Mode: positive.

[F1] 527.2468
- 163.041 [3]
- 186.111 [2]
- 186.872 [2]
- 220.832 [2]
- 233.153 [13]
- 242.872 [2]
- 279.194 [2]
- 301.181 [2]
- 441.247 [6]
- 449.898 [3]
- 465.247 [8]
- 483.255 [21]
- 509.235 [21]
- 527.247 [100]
Likely formula C24H40O11 ([M+Na]+, ion C24H40NaO11+). RT = 5.5 min.
Assigned peaks: 233.153 C15H21O2+; 441.247 C21H38NaO8+ (loss of C3H2O3); 465.247 C23H38NaO8+ (loss of CH2O3); 483.255 C23H40NaO9+ (loss of CO2); 509.235 C24H38NaO10+ (loss of H2O); 527.247 precursor

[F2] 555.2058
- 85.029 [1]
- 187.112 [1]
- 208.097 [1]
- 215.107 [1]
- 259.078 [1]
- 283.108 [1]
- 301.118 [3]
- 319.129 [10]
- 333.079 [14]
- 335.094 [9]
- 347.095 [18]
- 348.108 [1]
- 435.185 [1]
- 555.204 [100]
Ion formula probably C24H36NaO13+. RT = 5.4 min.
Assigned peaks: 85.029 C4H5O2+; 187.112 C13H15O+; 215.107 C14H15O2+; 333.079 C11H18NaO10+; 335.094 C11H20NaO10+; 347.095 C12H20NaO10+; 435.185 C17H32NaO11+ (loss of C7H4O2); 555.204 precursor

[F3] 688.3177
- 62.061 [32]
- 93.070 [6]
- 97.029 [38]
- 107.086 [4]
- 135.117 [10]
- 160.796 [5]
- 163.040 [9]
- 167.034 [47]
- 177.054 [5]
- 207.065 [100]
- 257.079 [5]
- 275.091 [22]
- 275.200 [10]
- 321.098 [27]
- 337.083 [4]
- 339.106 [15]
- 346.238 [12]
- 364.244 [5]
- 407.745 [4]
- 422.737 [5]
Ion formula probably C32H50NO15+. RT = 5.3 min.
Assigned peaks: 93.070 C7H9+; 97.029 C5H5O2+; 107.086 C8H11+; 135.117 C10H15+; 163.040 C9H7O3+; 167.034 C8H7O4+; 177.054 C10H9O3+; 207.065 C11H11O4+; 275.091 C15H15O5+; 275.200 C18H27O2+; 321.098 C16H17O7+; 339.106 C16H19O8+; 346.238 C21H32NO3+

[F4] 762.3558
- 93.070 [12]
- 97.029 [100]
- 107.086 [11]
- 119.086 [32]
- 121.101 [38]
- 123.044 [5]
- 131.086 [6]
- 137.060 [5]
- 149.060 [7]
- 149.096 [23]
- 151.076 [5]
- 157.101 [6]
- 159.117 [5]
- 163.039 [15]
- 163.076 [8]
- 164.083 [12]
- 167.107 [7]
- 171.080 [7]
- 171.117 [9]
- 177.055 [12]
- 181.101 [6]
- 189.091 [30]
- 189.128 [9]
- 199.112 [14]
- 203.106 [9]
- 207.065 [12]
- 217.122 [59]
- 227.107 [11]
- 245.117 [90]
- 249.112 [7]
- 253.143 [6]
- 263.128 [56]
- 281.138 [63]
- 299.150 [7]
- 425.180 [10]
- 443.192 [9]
Likely formula C35H52O17 ([M+NH4]+, ion C35H56NO17+). RT = 5.2 min.
Assigned peaks: 93.070 C7H9+; 97.029 C5H5O2+; 107.086 C8H11+; 119.086 C9H11+; 121.101 C9H13+; 123.044 C7H7O2+; 131.086 C10H11+; 137.060 C8H9O2+; 149.060 C9H9O2+; 149.096 C10H13O+; 151.076 C9H11O2+; 157.101 C12H13+; 159.117 C12H15+; 163.039 C9H7O3+; 163.076 C10H11O2+; 164.083 C10H12O2+•; 167.107 C10H15O2+; 171.080 C12H11O+; 171.117 C13H15+; 177.055 C10H9O3+; 181.101 C14H13+; 189.091 C12H13O2+; 189.128 C13H17O+; 199.112 C14H15O+; 203.106 C13H15O2+; 207.065 C11H11O4+; 217.122 C14H17O2+; 227.107 C15H15O2+; 245.117 C15H17O3+; 249.112 C14H17O4+; 253.143 C14H21O4+; 263.128 C15H19O4+; 281.138 C15H21O5+; 299.150 C15H23O6+; 425.180 C21H29O9+; 443.192 C21H31O10+

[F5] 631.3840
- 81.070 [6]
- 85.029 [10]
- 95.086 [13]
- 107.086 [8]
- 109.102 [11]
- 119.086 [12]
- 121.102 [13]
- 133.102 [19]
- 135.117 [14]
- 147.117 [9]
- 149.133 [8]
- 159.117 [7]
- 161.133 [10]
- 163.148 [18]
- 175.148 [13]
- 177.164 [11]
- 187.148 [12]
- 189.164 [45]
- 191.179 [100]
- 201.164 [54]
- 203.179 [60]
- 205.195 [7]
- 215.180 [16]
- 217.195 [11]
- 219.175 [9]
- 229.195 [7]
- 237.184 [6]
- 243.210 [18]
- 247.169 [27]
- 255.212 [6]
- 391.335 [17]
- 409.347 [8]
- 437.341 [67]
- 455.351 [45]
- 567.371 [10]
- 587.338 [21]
[M+H-H2O]+ of C36H56O10; a weak lead is CC1(C)CC(O)C2(C(=O)O)CCC3(C)C(=CCC4C5(C)CCC(OC6OC(C(=O)O)C(O)C(O)C6O)C(C)(C)C5CCC43C)C2C1 or something close to it. RT = 5.4 min.
Assigned peaks: 81.070 C6H9+; 85.029 C4H5O2+; 95.086 C7H11+; 107.086 C8H11+; 109.102 C8H13+; 119.086 C9H11+; 121.102 C9H13+; 133.102 C10H13+; 135.117 C10H15+; 147.117 C11H15+; 149.133 C11H17+; 159.117 C12H15+; 161.133 C12H17+; 163.148 C12H19+; 175.148 C13H19+; 177.164 C13H21+; 187.148 C14H19+; 189.164 C14H21+; 191.179 C14H23+; 201.164 C15H21+; 203.179 C15H23+; 205.195 C15H25+; 215.180 C16H23+; 217.195 C16H25+; 219.175 C15H23O+; 229.195 C17H25+; 237.184 C15H25O2+; 243.210 C18H27+; 247.169 C16H23O2+; 391.335 C29H43+; 409.347 C29H45O+; 437.341 C30H45O2+ (loss of C6H10O7); 455.351 C30H47O3+ (loss of C6H8O6)

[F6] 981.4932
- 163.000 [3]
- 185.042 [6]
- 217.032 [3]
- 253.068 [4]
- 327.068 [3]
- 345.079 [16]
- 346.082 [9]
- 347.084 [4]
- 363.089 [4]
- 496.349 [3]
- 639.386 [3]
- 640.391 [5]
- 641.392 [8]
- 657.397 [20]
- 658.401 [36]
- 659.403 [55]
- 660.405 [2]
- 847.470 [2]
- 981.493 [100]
Ion formula C48H76NaO19+; adduct and structure open. What was isolated is the M+2 isotope of that ion. RT = 5.4 min

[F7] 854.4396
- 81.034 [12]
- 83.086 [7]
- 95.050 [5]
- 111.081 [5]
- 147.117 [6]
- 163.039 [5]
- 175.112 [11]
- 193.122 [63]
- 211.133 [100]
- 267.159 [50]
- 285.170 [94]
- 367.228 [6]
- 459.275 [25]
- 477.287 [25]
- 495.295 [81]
Ion formula probably C39H68NO19+. RT = 5.5 min.
Assigned peaks: 81.034 C5H5O+; 83.086 C6H11+; 95.050 C6H7O+; 111.081 C7H11O+; 147.117 C11H15+; 163.039 C9H7O3+; 175.112 C12H15O+; 193.122 C12H17O2+; 211.133 C12H19O3+; 267.159 C15H23O4+; 285.170 C15H25O5+; 367.228 C24H31O3+; 459.275 C27H39O6+; 495.295 C27H43O8+

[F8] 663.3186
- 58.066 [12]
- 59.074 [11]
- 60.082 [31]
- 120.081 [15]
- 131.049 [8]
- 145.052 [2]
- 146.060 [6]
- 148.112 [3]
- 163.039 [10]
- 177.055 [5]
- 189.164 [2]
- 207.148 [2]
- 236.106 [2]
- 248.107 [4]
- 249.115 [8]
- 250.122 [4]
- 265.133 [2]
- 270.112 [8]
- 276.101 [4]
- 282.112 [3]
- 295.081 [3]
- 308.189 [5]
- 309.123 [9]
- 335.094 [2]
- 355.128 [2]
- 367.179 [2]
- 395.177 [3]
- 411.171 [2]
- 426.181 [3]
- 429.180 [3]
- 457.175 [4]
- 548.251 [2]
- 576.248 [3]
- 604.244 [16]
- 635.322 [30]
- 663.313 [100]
Losses from the precursor: CO to 635.322, C3H9N to 604.244. Low-mass fragments fit 148.112 C10H14N+, 120.081 C8H10N+. Commonly read as 120.081 (phenylalanine immonium), though other structures fit. RT = 5.3 min

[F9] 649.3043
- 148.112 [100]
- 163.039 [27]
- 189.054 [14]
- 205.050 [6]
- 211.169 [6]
Low-mass fragments fit 148.112 C10H14N+. RT = 5.4 min

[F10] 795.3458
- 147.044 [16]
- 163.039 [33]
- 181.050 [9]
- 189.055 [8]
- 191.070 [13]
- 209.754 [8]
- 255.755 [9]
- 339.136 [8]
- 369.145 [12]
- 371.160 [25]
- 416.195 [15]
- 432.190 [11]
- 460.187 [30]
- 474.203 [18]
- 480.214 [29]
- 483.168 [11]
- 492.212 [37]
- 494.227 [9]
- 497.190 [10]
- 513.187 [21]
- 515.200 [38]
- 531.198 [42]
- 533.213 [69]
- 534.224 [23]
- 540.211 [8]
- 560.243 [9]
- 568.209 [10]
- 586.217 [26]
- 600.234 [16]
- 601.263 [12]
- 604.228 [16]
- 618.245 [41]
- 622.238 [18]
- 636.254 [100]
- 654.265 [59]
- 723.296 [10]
Not annotated. RT = 5.2 min

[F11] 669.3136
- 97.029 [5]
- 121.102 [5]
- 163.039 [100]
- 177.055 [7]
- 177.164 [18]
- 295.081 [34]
Low-mass fragments fit 121.102 C9H13+, 97.029 C5H5O2+. Tentative formulas, best first: C33H49O14+ 0.48. RT = 5.2 min

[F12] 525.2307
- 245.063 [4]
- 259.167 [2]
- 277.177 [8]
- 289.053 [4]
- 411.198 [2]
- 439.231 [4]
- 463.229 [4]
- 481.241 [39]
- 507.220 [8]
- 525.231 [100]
Likely formula C24H38O11 ([M+Na]+, ion C24H38NaO11+). A better scan would help confirm this. RT = 5.5 min.
Assigned peaks: 245.063 C8H14NaO7+; 259.167 C15H24NaO2+; 277.177 C15H26NaO3+; 289.053 C9H14NaO9+; 411.198 C19H32NaO8+ (loss of C5H6O3); 439.231 C21H36NaO8+ (loss of C3H2O3); 463.229 C23H36NaO8+ (loss of CH2O3); 481.241 C23H38NaO9+ (loss of CO2); 507.220 C24H36NaO10+ (loss of H2O); 525.231 precursor

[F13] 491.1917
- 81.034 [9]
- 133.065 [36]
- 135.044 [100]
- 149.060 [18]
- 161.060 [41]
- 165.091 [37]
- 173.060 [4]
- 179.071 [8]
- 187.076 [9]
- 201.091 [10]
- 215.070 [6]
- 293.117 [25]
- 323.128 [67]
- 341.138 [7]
Ion formula probably C25H31O10+. RT = 5.5 min.
Assigned peaks: 81.034 C5H5O+; 133.065 C9H9O+; 135.044 C8H7O2+; 149.060 C9H9O2+; 161.060 C10H9O2+; 165.091 C10H13O2+; 173.060 C11H9O2+; 179.071 C10H11O3+; 187.076 C12H11O2+; 201.091 C13H13O2+; 215.070 C13H11O3+; 293.117 C19H17O3+ (loss of C6H14O7); 323.128 C20H19O4+ (loss of C5H12O6); 341.138 C20H21O5+ (loss of C5H10O5)

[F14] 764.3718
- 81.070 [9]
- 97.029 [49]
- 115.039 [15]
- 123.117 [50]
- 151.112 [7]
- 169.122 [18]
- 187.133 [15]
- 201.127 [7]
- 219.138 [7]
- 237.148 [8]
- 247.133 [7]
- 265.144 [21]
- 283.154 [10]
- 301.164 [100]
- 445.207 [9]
Ion formula probably C35H58NO17+. RT = 5.3 min.
Assigned peaks: 81.070 C6H9+; 97.029 C5H5O2+; 115.039 C5H7O3+; 123.117 C9H15+; 151.112 C10H15O+; 169.122 C10H17O2+; 187.133 C10H19O3+; 201.127 C14H17O+; 219.138 C14H19O2+; 237.148 C14H21O3+; 247.133 C15H19O3+; 265.144 C15H21O4+; 283.154 C15H23O5+; 301.164 C15H25O6+; 445.207 C21H33O10+

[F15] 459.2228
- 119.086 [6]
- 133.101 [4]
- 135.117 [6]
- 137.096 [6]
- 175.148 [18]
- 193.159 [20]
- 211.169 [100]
[M+H]+ of C22H34O10; a weak lead is CC1=CC(=O)CC(C)(C)C1CCC(C)OC1OC(COC(=O)CC(=O)O)C(O)C(O)C1O or something close to it. Likely class: Fatty Acyls. RT = 5.3 min.
Candidates for C22H34O10 [M+H]+, with the chance of each: 0.68 CC1=CC(=O)CC(C)(C)C1CCC(C)OC1OC(COC(=O)CC(=O)O)C(O)C(O)C1O; 0.32 none of these
Assigned peaks: 119.086 C9H11+; 133.101 C10H13+; 135.117 C10H15+; 137.096 C9H13O+; 175.148 C13H19+; 193.159 C13H21O+; 211.169 C13H23O2+

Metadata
Organism or sample type: Gardenia jasminoides
MS platform: Orbitrap Fusion
Study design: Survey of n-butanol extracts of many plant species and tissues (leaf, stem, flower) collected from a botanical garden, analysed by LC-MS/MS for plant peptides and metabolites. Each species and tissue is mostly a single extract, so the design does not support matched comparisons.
Setting: botanical garden, adult live plants
Material: leaf
Study: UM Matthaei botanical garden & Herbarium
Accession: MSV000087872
